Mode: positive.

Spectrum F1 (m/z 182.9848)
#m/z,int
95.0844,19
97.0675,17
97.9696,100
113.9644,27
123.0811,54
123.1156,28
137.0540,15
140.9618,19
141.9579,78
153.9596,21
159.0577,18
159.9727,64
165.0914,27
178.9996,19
Unassigned. Retention 254 s.

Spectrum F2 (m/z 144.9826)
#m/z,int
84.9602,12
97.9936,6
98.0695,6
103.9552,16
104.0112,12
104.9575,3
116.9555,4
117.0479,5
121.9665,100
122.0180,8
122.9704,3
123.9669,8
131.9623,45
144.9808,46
Reads as inorganic or metal-containing ion. Retention 349 s.

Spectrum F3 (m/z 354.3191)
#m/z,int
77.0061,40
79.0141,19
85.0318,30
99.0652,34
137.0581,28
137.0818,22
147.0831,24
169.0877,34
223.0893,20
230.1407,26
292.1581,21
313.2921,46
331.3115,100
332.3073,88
Unassigned. Retention 401 s.

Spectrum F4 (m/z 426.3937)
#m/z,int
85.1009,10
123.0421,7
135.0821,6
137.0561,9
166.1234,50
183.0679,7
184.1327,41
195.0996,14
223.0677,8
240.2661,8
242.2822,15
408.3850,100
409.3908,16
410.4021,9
Best ion formula, uncertain: C26H52NO3+. Retention 440 s.
Peaks:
85.1009 C6H13+
166.1234 C10H16NO+
184.1327 C10H18NO2+
408.3850 C26H50NO2+ (H2O lost)

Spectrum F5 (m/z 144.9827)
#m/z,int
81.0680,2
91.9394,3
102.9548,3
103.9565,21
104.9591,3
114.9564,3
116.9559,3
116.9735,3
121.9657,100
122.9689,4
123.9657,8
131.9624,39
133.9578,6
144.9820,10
Reads as inorganic or metal-containing ion. Retention 444 s.

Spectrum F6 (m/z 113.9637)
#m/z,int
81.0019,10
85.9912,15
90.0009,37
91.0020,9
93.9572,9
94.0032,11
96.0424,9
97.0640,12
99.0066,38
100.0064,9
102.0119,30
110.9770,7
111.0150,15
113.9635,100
Neutral losses: HF to 93.9572. Retention 450 s.

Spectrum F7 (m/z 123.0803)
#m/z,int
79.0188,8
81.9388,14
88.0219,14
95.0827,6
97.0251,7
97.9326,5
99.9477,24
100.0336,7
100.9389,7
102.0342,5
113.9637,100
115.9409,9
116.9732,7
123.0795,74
Best ion formula, uncertain: C8H11O+. This scan alone may not settle the call. Much of the strong signal is not assigned to this ion. Retention 384 s.

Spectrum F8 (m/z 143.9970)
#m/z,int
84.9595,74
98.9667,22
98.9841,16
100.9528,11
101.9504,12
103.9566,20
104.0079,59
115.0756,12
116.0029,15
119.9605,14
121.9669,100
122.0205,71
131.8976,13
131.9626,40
Reads as inorganic or metal-containing ion. Retention 265 s.

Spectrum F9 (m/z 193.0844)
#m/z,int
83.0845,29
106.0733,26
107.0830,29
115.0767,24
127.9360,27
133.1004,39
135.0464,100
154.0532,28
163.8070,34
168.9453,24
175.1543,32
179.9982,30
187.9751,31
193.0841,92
Neutral losses: C3H2O3 to 107.0830. Retention 388 s.

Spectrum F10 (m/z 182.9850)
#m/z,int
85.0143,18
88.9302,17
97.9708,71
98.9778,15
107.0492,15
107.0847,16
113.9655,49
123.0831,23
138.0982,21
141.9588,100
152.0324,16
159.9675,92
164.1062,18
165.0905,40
Unassigned. Retention 305 s.

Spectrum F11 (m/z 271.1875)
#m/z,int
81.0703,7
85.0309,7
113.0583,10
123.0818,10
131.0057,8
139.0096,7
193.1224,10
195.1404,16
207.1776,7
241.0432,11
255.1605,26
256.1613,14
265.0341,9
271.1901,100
Not annotated. Retention 214 s.

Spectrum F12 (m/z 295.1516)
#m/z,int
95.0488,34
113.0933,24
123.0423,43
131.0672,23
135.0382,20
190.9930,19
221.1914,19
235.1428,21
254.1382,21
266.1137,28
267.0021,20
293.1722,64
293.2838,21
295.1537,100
No annotation. Retention 371 s.

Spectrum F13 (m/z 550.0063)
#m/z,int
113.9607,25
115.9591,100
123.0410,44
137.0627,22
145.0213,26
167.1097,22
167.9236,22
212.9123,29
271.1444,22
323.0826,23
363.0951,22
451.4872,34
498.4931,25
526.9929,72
No annotation. Retention 246 s.

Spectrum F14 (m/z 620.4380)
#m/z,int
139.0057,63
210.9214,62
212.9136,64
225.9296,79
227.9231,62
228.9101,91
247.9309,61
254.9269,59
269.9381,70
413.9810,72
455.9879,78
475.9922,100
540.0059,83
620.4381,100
Best ion formula, uncertain: C32H62NO10+. The call may need more than this one scan. Much of the strong signal is not assigned to this ion. Retention 308 s.

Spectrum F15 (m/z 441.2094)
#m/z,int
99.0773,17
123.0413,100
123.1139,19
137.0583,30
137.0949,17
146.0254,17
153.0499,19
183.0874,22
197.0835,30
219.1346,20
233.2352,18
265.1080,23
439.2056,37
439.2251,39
No annotation. Retention 417 s.

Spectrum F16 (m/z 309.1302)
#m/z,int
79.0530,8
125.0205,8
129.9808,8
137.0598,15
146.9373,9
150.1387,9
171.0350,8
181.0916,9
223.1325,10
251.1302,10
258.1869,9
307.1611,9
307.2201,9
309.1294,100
Best ion formula, uncertain: C11H21N2O8+. The call may need more than this one scan. Retention 366 s.

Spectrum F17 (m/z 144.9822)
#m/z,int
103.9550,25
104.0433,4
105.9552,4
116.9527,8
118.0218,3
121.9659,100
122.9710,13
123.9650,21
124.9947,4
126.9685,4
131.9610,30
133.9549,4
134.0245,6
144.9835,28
Reads as inorganic or metal-containing ion. Retention 381 s.

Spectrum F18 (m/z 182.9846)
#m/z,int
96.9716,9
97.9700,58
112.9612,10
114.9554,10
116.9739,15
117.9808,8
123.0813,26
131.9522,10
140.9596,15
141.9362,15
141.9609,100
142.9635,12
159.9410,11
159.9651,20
Reads as inorganic or metal-containing ion. Retention 413 s.

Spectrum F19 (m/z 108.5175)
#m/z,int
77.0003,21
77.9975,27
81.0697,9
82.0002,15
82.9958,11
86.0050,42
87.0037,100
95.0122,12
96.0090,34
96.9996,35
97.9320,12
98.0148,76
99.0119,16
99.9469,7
No confident match or formula. Retention 454 s.

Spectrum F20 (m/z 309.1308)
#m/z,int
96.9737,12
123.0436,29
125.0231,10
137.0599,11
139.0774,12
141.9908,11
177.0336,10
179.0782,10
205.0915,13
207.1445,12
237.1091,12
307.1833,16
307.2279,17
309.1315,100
Not annotated. Retention 446 s.

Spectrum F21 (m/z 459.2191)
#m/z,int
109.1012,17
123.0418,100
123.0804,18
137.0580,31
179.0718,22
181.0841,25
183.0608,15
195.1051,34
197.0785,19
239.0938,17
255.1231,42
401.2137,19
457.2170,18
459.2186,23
Fragments with one fitting formula: 109.1012 C8H13+. Retention 482 s.

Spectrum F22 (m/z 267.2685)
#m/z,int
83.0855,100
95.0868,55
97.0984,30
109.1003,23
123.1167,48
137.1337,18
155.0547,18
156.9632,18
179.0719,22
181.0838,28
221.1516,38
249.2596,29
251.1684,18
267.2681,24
Ion formula C18H35O+; adduct and structure open. Retention 392 s.

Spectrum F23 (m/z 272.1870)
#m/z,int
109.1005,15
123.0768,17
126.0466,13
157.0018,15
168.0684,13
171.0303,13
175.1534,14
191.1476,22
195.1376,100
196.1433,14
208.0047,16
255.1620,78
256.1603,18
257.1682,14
Best ion formula, uncertain: C14H26NO4+. Retention 215 s.

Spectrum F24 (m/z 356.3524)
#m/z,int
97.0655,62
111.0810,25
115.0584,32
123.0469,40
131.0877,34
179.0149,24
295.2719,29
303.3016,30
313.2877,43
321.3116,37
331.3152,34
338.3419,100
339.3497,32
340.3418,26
Ion formula C22H46NO2+; adduct and structure open. Much of the strong signal is not assigned to this ion. Retention 386 s.

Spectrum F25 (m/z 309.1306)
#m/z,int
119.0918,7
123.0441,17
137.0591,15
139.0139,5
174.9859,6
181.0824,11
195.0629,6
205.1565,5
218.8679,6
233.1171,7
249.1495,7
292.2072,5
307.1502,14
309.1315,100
Unknown. Retention 473 s.

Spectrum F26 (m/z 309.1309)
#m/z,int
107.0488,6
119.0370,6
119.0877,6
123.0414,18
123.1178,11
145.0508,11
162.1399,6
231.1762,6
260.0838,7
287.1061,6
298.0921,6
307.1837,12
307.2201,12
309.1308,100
Fragments with one fitting formula: 123.1178 C9H15+. Retention 244 s.

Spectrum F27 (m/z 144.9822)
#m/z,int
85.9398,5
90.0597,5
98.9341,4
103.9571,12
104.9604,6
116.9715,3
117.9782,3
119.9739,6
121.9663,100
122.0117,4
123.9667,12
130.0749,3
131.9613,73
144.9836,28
Reads as inorganic or metal-containing ion. Retention 413 s.

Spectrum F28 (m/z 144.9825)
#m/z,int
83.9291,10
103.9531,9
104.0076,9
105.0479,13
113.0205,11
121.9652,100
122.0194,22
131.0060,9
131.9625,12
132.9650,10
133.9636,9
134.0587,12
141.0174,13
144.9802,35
Reads as inorganic or metal-containing ion. This scan alone may not settle the call. Retention 303 s.

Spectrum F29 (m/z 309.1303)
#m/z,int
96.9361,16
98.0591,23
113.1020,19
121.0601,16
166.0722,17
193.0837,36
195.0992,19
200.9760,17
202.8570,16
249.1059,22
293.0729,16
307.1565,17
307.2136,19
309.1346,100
Unknown. Retention 343 s.

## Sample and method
Mass spectrometer: maXis
Run type: blank
Method: maXis
Title: UCSF E lenta cultures of 30 isolates
Repository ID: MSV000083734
